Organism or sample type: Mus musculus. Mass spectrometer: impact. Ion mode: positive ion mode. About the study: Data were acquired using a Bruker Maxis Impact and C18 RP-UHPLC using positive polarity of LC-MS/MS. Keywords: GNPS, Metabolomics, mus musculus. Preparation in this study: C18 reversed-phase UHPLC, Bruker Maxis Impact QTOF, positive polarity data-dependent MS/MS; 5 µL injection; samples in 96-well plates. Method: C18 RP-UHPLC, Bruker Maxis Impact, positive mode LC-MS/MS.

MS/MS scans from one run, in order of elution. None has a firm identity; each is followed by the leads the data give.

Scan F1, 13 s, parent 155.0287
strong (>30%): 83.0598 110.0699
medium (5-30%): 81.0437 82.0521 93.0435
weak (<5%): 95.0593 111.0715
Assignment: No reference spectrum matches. No formula scored well. By mass alone: 83.0598 C4H7N2+.

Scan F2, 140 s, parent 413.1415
strong (>30%): 136.0605 [C5H6N5+ protonated adenine]
medium (5-30%): 137.0627 162.0398 [C6H4N5O+] 281.0968 [C10H13N6O4+ (*n1cnc2c(NC(=O)NC(C(=O)O)C(C)O)ncnc21)] 397.0204
weak (<5%): 136.9270 282.1057 335.0661 359.0658 379.0108
Assignment: [M+H]+ of C15H20N6O8, probably N6-Threonylcarbamoyladenosine, CC(O)C(NC(=O)Nc1ncnc2c1ncn2C1OC(CO)C(O)C1O)C(=O)O. Likely class: Purine nucleosides. Estimated probability 0.72.
Structure candidates for C15H20N6O8 [M+H]+, most likely first: N6-Threonylcarbamoyladenosine, CC(O)C(NC(=O)Nc1ncnc2c1ncn2C1OC(CO)C(O)C1O)C(=O)O 0.72; not listed 0.28

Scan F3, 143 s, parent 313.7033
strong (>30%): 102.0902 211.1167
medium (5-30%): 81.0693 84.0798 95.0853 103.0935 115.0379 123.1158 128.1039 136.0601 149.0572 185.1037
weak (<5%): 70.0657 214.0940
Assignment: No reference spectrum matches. No formula scored well. By mass alone: 95.0853 C7H11+, 84.0798 C5H10N+, 81.0693 C6H9+.

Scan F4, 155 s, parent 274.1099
strong (>30%): 91.0533 [C7H7+] 105.0688 [C8H9+] 133.0628 151.0745 [C9H11O2+]
medium (5-30%): 95.0839 [C7H11+] 106.0724 109.0638 [C7H9O+] 119.0473 [C8H7O+] 123.1151 [C9H15+] 135.0798 [C9H11O+] 137.0578 [C8H9O2+] 138.0612 161.0608 179.0705 211.1189 [C11H17NO3+•] 228.1461
weak (<5%): 67.0521 70.0641 81.0690 86.0969 93.0683 115.0414 123.0794 [C8H11O+] 134.0655 152.0700 [C8H10NO2+] 155.0690
Assignment: Best ion formula, uncertain: C12H20NO4S+. This scan alone may not settle the call. Estimated probability 0.78.

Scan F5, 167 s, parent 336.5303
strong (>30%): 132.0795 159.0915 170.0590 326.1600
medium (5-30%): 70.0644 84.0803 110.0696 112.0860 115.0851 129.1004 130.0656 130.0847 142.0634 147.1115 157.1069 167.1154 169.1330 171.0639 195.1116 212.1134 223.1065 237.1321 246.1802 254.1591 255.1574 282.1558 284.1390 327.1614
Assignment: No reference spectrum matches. No formula scored well. By mass alone: 132.0795 C9H10N+, 115.0851 C5H11N2O+, 112.0860 C5H10N3+, 110.0696 C5H8N3+, 84.0803 C5H10N+, 70.0644 C4H8N+.

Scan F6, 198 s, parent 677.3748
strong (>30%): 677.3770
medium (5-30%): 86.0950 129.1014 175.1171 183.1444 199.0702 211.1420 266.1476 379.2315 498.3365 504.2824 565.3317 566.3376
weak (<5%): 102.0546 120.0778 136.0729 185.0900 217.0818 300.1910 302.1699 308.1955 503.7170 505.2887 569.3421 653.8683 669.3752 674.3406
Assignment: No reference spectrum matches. No formula scored well. By mass alone: 129.1014 C6H13N2O+, 102.0546 C4H8NO2+, 86.0950 C5H12N+.

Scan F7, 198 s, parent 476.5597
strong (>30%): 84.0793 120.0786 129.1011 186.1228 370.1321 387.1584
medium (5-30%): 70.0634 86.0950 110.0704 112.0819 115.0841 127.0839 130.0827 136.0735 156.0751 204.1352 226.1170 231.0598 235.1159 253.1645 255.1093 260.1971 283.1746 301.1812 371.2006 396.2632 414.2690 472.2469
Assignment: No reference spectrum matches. No formula scored well. By mass alone: 156.0751 C6H10N3O2+, 110.0704 C5H8N3+, 86.0950 C5H12N+, 84.0793 C5H10N+.

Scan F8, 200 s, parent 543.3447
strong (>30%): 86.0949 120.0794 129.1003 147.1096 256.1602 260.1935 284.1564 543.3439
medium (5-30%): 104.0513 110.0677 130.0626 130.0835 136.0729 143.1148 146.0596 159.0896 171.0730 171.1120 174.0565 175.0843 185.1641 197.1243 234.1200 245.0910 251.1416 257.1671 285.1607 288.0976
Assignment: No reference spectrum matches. No formula scored well. By mass alone: 159.0896 C10H11N2+, 120.0794 C8H10N+, 86.0949 C5H12N+.

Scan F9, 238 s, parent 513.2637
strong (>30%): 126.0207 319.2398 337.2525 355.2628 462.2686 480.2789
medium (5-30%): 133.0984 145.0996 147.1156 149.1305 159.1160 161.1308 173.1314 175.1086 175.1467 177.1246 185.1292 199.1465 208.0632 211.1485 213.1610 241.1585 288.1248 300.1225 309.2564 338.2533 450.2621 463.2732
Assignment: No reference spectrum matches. No formula scored well. By mass alone: 173.1314 C13H17+, 161.1308 C12H17+, 159.1160 C12H15+, 149.1305 C11H17+, 147.1156 C11H15+, 145.0996 C11H13+.

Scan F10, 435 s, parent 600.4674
strong (>30%): 89.0585 [C4H9O2+] 133.0844 [C6H13O3+] 177.1104 [C8H17O4+] 415.2520 [C18H39O10+]
medium (5-30%): 134.0884 221.1385 [C13H19NO2+•] 265.1669 265.2492 [C18H33O+] 371.2257 [C16H35O9+] 416.2555 600.4674 [C30H66NO10+ precursor]
weak (<5%): 131.0706 178.1186 239.1436 283.1710 299.2568 [C18H35O3+] 309.1913 327.1984 [C14H31O8+]
Assignment: Likely Polidocanol, CCCCCCCCCCCCOCCOCCOCCOCCOCCOCCOCCOCCOCCO or a close isomer (C30H62O10, [M+NH4]+). Likely class: Organooxygen compounds. Estimated probability 0.73.
Structure candidates for C30H62O10 [M+NH4]+, most likely first: Polidocanol, CCCCCCCCCCCCOCCOCCOCCOCCOCCOCCOCCOCCOCCO 0.73; not listed 0.27

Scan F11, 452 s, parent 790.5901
strong (>30%): 89.0584 [C4H9O2+] 133.0846 [C6H13O3+] 177.1124 591.3596 790.5904 [C39H84NO14+ precursor]
medium (5-30%): 221.1367 [C10H21O5+] 309.1912 327.2069 [C25H27+] 353.2159 [C16H33O8+] 592.3600
weak (<5%): 117.0880 178.1162 593.3616
Assignment: C39H84NO14+; most likely C39H80O14 as [M+NH4]+. No structure assigned. Likely class: Organooxygen compounds. Estimated probability 0.74.
Structure candidates for C39H80O14 [M+NH4]+, most likely first: CCCCCCCCCCCCCOCCOCCOCCOCCOCCOCCOCCOCCOCCOCCOCCOCCOCCO 0.30; CCCCCCCCCCCC(C)OCCOCCOCCOCCOCCOCCOCCOCCOCCOCCOCCOCCOCCO (in silico) 0.04; CC(C)CCCCCCCCCCOCCOCCOCCOCCOCCOCCOCCOCCOCCOCCOCCOCCOCCO 0.04; not listed 0.62

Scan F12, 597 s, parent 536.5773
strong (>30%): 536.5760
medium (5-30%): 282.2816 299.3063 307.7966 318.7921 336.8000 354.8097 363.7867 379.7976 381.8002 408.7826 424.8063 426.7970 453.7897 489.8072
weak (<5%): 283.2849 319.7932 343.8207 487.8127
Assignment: Reads as inorganic or metal-containing ion. Estimated probability 0.80.
